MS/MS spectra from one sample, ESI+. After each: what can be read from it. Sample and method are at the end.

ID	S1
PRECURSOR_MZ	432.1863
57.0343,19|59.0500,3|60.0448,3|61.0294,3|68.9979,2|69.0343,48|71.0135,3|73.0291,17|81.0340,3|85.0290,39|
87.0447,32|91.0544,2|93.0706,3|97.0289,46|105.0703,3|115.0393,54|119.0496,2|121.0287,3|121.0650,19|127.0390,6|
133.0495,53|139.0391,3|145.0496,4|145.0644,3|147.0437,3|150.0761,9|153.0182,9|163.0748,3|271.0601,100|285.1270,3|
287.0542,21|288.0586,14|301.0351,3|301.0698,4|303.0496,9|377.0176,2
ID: C19H30NO10+; most likely C19H26O10 as [M+NH4]+. No structure assigned. Collision energy 27.5.
Assigned peaks: 153.0182 = C7H5O4+ | 150.0761 = C5H12NO4+ | 133.0495 = C5H9O4+ | 127.0390 = C6H7O3+ | 121.0650 = C8H9O+ | 115.0393 = C5H7O3+ | 97.0289 = C5H5O2+ | 87.0447 = C4H7O2+ | 85.0290 = C4H5O2+ | 73.0291 = C3H5O2+ | 69.0343 = C4H5O+ | 57.0343 = C3H5O+
Possible structures for C19H26O10 [M+NH4]+ (probability): C=Cc1ccc(OC2OC(COC3OCC(O)(CO)C3O)C(O)C(O)C2O)cc1 (51%) | other (49%)

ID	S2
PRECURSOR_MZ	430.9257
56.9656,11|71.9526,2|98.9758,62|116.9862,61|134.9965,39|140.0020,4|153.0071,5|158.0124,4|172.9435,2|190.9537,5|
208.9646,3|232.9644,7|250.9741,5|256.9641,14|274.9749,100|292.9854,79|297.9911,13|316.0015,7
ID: Likely inorganic or metal-containing ion. Collision energy 27.5.

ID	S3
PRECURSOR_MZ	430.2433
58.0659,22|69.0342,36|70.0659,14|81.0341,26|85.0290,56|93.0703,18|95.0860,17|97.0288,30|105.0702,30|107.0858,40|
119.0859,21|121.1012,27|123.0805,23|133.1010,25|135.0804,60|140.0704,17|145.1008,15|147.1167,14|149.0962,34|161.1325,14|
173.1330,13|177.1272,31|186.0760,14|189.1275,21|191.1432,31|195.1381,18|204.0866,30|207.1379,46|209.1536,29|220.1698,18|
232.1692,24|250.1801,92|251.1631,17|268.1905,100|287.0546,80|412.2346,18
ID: Mass differences fit C6H10O5 to 268.1905, C6H12O6 to 250.1801. Low-mass fragments fit 173.1330 C13H17+, 161.1325 C12H17+, 149.0962 C10H13O+, 147.1167 C11H15+, 145.1008 C11H13+, 140.0704 C7H10NO2+, 135.0804 C9H11O+, 133.1010 C10H13+, 123.0805 C8H11O+, 121.1012 C9H13+, 119.0859 C9H11+, 107.0858 C8H11+, 105.0702 C8H9+, 97.0288 C5H5O2+, 95.0860 C7H11+, 93.0703 C7H9+. Collision energy 27.5.

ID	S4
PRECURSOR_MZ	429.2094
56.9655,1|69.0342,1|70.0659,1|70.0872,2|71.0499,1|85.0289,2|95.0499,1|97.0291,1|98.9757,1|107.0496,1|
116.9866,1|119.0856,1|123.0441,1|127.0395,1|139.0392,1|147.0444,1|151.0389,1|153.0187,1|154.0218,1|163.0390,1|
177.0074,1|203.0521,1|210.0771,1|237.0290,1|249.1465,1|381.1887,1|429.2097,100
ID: Mass differences fit C6H12O6 to 249.1465. Low-mass fragments fit 139.0392 C7H7O3+, 123.0441 C7H7O2+, 119.0856 C9H11+, 107.0496 C7H7O+. Collision energy 27.5.

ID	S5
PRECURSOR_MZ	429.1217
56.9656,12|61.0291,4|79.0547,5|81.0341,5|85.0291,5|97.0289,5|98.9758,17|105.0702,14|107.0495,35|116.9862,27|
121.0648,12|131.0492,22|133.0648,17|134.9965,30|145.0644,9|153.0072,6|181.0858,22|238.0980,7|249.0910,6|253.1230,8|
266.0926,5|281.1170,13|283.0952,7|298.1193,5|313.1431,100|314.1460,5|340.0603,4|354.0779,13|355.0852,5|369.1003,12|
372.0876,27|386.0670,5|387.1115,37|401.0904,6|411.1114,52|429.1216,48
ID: Mass differences fit H2O to 411.1114, C2H2O to 387.1115, C2H4O2 to 369.1003. Low-mass fragments fit 145.0644 C10H9O+, 121.0648 C8H9O+, 107.0495 C7H7O+, 105.0702 C8H9+. Collision energy 27.5.

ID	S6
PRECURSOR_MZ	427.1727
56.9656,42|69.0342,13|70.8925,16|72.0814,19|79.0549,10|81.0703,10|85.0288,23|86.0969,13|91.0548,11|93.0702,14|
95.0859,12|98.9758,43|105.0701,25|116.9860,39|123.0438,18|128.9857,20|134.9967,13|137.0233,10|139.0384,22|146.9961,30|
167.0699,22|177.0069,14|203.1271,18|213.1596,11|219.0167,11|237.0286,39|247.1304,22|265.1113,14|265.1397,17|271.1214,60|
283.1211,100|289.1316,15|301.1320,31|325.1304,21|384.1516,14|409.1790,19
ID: Low-mass fragments fit 123.0438 C7H7O2+, 105.0701 C8H9+, 95.0859 C7H11+, 93.0702 C7H9+, 85.0288 C4H5O2+, 81.0703 C6H9+. Collision energy 27.5.

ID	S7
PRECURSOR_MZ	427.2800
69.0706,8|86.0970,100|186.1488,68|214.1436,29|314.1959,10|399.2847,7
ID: C22H39N2O6+; most likely C22H38N2O6 as [M+H]+. No structure assigned. Collision energy 27.5.
Assigned peaks: 399.2847 = C21H39N2O5+ (loss of CO) | 314.1959 = C16H28NO5+ | 214.1436 = C11H20NO3+ | 186.1488 = C10H20NO2+ | 86.0970 = C5H12N+ | 69.0706 = C5H9+
Possible structures for C22H38N2O6 [M+H]+ (probability): Angolide, CCC(C)C1N=C(O)C(C(C)C)OC(=O)C(C(C)CC)N=C(O)C(C(C)C)OC1=O (43%) | CC(C)C1OC(=O)C(C(C)C)N(C)C(=O)C(C(C)C)OC(=O)C(C(C)C)N(C)C1=O (16%) | other (41%)

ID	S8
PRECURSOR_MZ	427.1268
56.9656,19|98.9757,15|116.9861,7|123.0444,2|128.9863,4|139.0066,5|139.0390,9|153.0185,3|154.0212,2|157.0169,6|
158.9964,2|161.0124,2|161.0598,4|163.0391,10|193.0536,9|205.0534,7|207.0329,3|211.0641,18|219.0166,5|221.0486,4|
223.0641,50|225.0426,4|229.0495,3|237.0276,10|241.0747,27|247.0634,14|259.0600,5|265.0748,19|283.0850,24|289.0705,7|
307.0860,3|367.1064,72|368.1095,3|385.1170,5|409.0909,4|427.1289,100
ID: Mass differences fit C2H4O2 to 367.1064, C6H10O5 to 265.0748, C6H12O6 to 247.0634. Low-mass fragments fit 139.0390 C7H7O3+. Collision energy 27.5.

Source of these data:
Species named by the depositors: Cheniella glauca
MS platform: Q Exactive
Dataset: Reference metabolome of Cheniella glauca, several tissues, redundant spectra removed
